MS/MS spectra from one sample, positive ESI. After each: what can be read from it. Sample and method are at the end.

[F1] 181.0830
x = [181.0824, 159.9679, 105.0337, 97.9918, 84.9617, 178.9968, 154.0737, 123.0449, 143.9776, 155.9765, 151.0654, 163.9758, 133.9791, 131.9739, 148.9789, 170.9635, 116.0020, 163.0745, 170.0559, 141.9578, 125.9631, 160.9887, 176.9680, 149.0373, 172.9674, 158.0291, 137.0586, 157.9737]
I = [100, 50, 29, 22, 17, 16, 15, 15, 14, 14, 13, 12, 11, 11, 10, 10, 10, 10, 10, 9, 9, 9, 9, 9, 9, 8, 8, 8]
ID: Likely inorganic or metal-containing ion. This scan alone may not settle the call. Retention time: 0.3 min.

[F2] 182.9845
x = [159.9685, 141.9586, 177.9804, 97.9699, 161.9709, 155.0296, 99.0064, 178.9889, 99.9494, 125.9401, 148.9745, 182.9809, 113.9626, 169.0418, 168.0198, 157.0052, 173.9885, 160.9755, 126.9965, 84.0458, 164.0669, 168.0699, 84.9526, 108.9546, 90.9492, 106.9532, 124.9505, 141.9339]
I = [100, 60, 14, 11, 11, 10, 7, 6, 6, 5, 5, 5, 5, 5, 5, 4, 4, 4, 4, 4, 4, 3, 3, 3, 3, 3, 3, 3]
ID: Likely inorganic or metal-containing ion. Retention time: 0.3 min.

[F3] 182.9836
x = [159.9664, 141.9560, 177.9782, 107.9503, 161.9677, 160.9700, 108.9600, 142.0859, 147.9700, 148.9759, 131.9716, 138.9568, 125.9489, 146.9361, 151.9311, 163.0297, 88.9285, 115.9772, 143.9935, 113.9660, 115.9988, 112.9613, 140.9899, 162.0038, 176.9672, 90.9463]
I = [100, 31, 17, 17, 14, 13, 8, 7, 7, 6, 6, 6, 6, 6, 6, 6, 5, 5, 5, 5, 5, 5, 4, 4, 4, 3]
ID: Likely inorganic or metal-containing ion. Retention time: 0.8 min.

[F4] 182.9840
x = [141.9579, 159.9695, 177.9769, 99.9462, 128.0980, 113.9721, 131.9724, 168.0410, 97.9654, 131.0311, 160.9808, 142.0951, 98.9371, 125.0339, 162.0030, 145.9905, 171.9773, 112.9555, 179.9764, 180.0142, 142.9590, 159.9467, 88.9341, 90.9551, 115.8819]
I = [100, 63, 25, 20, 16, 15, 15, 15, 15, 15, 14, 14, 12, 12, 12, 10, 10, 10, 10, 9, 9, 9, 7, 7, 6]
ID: Likely inorganic or metal-containing ion. This scan alone may not settle the call. Retention time: 1.4 min.

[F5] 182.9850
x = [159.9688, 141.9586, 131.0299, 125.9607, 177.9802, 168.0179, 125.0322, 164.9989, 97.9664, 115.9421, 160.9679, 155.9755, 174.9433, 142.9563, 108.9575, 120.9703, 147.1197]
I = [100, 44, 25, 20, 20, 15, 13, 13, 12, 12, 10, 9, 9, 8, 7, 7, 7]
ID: Likely inorganic or metal-containing ion. This scan alone may not settle the call. Retention time: 2.0 min.

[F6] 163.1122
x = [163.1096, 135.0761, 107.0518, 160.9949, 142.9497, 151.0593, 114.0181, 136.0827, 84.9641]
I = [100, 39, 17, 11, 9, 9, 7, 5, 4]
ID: Ion formula C11H15O+; adduct and structure open. This scan alone may not settle the call. Retention time: 4.2 min.

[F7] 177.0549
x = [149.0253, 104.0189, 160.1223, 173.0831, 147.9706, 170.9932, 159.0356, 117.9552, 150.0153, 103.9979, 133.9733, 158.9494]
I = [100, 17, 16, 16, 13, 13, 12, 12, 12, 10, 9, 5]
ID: Best ion formula, uncertain: C10H9O3+. This scan alone may not settle the call. Much of the strong signal is not assigned to this ion. Retention time: 4.9 min.

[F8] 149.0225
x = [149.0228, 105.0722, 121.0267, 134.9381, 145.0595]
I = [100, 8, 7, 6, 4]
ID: Best ion formula, uncertain: C8H5O3+. This scan alone may not settle the call. Retention time: 5.1 min.

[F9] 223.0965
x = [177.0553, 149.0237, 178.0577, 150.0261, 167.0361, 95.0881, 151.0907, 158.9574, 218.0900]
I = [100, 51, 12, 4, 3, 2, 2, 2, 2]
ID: [M+H]+ of C12H14O4, probably Diethyl phthalate, CCOC(=O)c1ccccc1C(=O)OCC. This scan alone may not settle the call. Retention time: 5.1 min.
Chance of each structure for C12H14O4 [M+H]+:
  75% Diethyl phthalate, CCOC(=O)c1ccccc1C(=O)OCC
  6% 3,3-diethoxy-2-benzofuran-1-one, CCOC1(OCC)OC(=O)c2ccccc21
  19% something else
Peak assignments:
  177.0553 C10H9O3+ loss of C2H6O
  149.0237 C8H5O3+ loss of C4H10O

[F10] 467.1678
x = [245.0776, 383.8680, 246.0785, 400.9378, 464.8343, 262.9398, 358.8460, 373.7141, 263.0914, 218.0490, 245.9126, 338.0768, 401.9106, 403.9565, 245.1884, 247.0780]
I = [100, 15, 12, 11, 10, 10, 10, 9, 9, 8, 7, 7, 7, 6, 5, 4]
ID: [2M+Na]+ of C12H14O4, probably Diethyl phthalate, CCOC(=O)c1ccccc1C(=O)OCC. This ion alone may not settle the call. Retention time: 5.1 min.
Peak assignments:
  263.0914 C14H15O5+

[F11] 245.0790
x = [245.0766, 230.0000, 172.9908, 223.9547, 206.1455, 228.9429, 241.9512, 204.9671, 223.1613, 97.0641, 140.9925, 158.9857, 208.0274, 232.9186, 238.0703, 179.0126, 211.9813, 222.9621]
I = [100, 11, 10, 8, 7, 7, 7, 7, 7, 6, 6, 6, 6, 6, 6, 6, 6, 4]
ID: Best ion formula, uncertain: C12H14NaO4+. This ion alone may not settle the call. Retention time: 5.2 min.

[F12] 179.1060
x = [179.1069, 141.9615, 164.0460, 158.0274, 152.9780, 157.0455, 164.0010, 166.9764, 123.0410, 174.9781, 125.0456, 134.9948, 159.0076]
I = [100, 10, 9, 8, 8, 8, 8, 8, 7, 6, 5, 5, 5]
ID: Best ion formula, uncertain: C11H15O2+. This scan alone may not settle the call. Retention time: 5.2 min.

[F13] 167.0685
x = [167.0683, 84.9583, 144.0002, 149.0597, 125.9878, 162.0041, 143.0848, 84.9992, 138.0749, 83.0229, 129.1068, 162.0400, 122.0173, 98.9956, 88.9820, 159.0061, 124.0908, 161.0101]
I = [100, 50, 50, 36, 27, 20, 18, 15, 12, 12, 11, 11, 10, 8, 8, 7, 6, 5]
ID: Best ion formula, uncertain: C9H11O3+. This scan alone may not settle the call. Much of the strong signal is not assigned to this ion. Retention time: 6.0 min.

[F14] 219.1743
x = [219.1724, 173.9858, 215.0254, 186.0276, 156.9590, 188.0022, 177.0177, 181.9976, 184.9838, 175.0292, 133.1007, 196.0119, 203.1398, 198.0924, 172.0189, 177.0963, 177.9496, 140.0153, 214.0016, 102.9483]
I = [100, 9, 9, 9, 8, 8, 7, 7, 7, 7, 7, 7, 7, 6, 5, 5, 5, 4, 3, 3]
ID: Best ion formula, uncertain: C15H23O+. This scan alone may not settle the call. Retention time: 7.6 min.

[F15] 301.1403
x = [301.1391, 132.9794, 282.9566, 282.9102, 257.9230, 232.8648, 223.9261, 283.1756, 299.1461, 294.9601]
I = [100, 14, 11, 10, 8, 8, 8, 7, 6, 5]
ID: Best ion formula, uncertain: C16H22NaO4+. This scan alone may not settle the call. Retention time: 7.8 min.

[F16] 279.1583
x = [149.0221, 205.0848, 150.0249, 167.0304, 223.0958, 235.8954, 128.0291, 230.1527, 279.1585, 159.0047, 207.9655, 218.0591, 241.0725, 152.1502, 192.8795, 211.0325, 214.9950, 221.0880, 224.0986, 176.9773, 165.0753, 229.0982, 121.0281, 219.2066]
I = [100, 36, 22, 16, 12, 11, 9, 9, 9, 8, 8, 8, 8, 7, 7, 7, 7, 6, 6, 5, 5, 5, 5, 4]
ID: Ion C16H23O4+, likely [M+H]+ of C16H22O4; structure open. Likely class: Benzene and substituted derivatives. This scan alone may not settle the call. Retention time: 7.8 min.
Chance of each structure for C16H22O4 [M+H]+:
  30% Dibutyl phthalate, CCCCOC(=O)c1ccccc1C(=O)OCCCC
  7% Diisobutyl phthalate, CC(C)COC(=O)c1ccccc1C(=O)OCC(C)C
  63% something else
Peak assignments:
  279.1585 precursor
  223.0958 C12H15O4+ loss of C4H8
  205.0848 C12H13O3+ loss of C4H10O
  149.0221 C8H5O3+ loss of C8H18O
  121.0281 C7H5O2+ loss of C9H18O2

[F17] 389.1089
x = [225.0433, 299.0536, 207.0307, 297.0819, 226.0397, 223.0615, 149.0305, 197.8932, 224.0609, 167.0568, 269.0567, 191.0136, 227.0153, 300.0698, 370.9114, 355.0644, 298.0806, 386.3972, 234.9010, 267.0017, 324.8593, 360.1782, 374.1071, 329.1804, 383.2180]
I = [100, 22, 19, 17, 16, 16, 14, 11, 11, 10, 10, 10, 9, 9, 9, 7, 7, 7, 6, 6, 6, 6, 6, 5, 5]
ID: Best ion formula, uncertain: C20H16F3N2O3+. This scan alone may not settle the call. Retention time: 8.0 min.
Peak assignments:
  355.0644 C19H10F3N2O2+ loss of CH6O
  269.0567 C17H8F3+ loss of C3H8N2O3
  225.0433 C13H6FN2O+ loss of C7H10F2O2
  149.0305 C5H4F3N2+

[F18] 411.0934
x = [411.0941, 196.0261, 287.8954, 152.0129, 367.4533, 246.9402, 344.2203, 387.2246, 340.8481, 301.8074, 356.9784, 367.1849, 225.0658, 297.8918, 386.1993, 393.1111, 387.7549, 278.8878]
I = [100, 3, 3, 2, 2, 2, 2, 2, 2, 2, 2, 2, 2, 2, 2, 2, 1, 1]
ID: Best ion formula, uncertain: C20H15F3N2NaO3+. This ion alone may not settle the call. Retention time: 8.0 min.

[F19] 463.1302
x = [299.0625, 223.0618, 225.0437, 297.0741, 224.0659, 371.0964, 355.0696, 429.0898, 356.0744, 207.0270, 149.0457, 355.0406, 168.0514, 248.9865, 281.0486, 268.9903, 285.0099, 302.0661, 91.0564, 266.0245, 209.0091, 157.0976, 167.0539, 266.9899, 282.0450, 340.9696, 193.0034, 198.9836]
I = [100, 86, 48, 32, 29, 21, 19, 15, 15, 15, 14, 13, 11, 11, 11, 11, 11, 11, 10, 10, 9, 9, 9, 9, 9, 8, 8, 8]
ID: Formula: undetermined. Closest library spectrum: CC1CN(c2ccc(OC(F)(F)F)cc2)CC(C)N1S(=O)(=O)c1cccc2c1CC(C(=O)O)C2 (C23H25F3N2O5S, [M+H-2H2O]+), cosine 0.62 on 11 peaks; too weak to name it. Retention time: 9.2 min.

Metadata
MS platform: maXis 4G
Run type: blank
Dataset: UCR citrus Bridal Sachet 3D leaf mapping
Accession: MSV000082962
